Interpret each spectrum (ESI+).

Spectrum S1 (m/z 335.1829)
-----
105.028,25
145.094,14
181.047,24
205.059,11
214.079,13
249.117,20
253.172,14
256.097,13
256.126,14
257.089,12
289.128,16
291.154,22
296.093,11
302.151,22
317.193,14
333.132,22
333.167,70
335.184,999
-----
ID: Ion formula C17H28NaO5+; adduct and structure open. This ion alone may not settle the call. RT 3.0 min.

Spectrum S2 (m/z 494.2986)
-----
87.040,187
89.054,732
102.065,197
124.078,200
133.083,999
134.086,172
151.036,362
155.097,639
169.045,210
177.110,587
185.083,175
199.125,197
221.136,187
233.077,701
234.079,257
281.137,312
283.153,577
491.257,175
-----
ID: Tentative composition C27H44NO5S+. This scan alone may not settle the call. Much of the strong signal is not assigned to this ion. RT 2.9 min.

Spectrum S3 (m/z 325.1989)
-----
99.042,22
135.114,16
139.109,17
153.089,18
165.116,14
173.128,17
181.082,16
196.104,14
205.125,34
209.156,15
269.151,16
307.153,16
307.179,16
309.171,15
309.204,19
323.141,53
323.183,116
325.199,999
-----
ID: Tentative composition C16H30NaO5+. This scan alone may not settle the call. RT 2.9 min.

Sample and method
Source: Homo sapiens
Acquired on: maXis
Clinical group: healthy
Material: skin
Project: DrugMetabolism
Keywords: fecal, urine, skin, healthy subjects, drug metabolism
